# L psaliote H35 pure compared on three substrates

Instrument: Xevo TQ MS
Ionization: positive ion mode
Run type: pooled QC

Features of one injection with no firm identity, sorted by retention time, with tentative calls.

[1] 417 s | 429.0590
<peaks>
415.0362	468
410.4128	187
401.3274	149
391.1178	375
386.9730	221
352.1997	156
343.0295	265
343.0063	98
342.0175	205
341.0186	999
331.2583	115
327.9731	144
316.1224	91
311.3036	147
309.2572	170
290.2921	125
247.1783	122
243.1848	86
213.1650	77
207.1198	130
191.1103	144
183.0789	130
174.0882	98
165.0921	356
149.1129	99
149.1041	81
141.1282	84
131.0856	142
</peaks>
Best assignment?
Reads as siloxane background ion. A better scan would help confirm this.

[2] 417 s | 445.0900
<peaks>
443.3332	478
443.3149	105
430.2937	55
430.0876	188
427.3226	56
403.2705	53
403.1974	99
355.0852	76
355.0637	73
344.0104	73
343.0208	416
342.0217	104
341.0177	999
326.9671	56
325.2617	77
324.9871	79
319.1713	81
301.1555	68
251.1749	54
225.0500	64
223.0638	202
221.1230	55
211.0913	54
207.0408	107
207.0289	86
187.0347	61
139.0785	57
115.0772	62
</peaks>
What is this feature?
Reads as siloxane background ion. A better scan would help confirm this.

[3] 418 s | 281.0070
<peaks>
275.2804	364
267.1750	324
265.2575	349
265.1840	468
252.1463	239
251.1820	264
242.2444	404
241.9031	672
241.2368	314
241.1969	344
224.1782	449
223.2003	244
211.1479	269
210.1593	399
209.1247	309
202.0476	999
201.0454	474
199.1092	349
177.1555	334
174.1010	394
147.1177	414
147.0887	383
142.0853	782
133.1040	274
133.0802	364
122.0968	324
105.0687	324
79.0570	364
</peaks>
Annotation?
No confident formula. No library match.

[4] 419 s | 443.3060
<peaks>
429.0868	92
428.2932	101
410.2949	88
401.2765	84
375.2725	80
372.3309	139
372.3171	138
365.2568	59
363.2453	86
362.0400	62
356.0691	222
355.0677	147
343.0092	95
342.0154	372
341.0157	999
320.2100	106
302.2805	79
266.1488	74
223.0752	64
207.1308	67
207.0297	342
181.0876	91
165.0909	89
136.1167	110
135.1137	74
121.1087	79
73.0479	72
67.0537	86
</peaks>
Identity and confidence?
Reads as siloxane background ion. A better scan would help confirm this.

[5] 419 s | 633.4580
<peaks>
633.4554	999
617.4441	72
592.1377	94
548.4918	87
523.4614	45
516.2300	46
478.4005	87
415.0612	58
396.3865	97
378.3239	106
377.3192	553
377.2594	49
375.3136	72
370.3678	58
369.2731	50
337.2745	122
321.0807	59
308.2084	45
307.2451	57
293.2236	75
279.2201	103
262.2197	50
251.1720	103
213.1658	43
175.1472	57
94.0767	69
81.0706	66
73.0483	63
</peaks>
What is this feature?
Low-mass fragments fit 81.0706 C6H9+. No confident formula. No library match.

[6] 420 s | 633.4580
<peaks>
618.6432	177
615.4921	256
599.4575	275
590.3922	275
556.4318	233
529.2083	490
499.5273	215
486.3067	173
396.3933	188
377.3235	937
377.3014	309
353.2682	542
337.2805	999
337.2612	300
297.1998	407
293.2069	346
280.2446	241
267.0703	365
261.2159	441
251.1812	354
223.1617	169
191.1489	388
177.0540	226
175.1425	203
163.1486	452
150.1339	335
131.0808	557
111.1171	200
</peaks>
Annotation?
Low-mass fragments fit 163.1486 C12H19+, 111.1171 C8H15+. No confident formula. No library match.

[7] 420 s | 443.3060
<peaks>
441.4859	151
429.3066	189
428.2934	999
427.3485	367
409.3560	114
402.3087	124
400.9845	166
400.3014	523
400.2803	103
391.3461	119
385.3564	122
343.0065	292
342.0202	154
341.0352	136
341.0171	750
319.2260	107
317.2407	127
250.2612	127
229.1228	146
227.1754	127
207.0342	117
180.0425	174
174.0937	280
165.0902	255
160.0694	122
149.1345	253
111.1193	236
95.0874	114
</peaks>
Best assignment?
Reads as siloxane background ion. A better scan would help confirm this.

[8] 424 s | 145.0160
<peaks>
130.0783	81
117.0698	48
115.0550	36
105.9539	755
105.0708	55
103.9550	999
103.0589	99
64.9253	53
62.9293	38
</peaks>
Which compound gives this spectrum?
Reads as inorganic or metal-containing ion.

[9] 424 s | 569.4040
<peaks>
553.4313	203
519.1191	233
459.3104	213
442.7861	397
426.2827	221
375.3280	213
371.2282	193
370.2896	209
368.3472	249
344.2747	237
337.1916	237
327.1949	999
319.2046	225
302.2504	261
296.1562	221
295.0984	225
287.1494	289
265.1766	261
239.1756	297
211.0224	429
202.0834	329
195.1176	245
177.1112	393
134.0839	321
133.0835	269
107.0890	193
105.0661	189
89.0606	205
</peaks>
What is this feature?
Low-mass fragments fit 105.0661 C3H9N2O2+, 89.0606 C4H9O2+. Often a marker: 89.0606 (polyethylene glycol unit); isomers are possible. No confident formula. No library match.

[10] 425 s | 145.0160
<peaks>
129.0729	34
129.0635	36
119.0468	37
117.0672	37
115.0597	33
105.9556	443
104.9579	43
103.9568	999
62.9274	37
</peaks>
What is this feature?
Reads as inorganic or metal-containing ion.

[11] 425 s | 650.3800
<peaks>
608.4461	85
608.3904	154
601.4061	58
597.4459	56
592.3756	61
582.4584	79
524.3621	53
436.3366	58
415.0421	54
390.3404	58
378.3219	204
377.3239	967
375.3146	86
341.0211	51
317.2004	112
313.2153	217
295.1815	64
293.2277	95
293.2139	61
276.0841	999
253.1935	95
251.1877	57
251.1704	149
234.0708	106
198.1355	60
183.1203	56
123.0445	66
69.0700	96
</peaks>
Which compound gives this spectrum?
Low-mass fragments fit 123.0445 C7H7O2+, 69.0700 C5H9+. No confident formula. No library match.

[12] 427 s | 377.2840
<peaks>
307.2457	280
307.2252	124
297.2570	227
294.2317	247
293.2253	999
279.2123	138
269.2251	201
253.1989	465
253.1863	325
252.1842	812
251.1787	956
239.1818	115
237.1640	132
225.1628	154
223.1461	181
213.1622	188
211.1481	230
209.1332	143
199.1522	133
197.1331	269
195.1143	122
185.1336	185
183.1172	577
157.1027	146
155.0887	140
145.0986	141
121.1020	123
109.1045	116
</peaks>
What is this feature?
Low-mass fragments fit 121.1020 C9H13+. No confident formula. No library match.

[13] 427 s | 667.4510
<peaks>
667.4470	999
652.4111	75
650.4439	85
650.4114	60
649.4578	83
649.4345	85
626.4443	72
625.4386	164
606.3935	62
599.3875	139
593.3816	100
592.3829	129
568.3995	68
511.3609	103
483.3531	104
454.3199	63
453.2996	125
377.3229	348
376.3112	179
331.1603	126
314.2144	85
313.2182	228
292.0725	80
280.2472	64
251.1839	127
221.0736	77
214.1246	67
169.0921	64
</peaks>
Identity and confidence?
Precursor loses C2H2O to 625.4386, C5H8 to 599.3875. No confident formula. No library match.

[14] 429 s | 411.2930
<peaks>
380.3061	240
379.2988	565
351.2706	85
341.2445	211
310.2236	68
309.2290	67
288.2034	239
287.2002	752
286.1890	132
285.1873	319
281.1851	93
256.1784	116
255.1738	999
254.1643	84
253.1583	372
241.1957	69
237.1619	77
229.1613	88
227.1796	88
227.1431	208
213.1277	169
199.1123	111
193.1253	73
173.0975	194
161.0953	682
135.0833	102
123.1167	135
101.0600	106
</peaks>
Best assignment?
Low-mass fragments fit 123.1167 C9H15+, 101.0600 C5H9O2+. No confident formula. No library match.

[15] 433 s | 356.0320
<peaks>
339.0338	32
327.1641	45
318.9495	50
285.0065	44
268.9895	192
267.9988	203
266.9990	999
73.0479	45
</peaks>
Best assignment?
Reads as siloxane background ion. A better scan would help confirm this.

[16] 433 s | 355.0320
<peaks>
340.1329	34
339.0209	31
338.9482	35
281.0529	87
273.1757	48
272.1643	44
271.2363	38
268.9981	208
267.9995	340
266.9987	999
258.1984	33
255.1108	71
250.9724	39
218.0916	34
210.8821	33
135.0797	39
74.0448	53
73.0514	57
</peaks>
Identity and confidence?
Reads as siloxane background ion.

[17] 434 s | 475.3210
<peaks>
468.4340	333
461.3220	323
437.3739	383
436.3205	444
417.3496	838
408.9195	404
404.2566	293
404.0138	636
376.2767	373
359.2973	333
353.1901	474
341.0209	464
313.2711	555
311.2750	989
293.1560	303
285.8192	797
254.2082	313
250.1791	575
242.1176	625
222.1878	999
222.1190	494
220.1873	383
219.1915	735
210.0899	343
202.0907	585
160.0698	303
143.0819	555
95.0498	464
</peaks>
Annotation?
Low-mass fragments fit 143.0819 C6H11N2O2+, 95.0498 C6H7O+. No confident formula. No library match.

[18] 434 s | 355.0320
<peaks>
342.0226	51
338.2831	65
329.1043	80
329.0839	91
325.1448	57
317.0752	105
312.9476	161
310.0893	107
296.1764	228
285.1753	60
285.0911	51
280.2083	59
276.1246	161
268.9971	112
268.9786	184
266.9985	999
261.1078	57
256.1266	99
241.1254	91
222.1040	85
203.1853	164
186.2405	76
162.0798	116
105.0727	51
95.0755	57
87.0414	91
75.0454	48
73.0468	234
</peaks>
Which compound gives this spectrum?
Reads as siloxane background ion. A better scan would help confirm this.

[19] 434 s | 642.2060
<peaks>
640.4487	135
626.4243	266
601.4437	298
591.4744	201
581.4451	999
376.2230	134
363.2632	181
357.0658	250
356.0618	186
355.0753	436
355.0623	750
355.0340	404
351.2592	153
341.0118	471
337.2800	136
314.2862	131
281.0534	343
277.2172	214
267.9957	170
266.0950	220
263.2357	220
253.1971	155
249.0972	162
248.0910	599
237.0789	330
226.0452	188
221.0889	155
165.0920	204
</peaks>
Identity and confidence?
Low-mass fragments fit 165.0920 C10H13O2+. No confident formula. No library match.
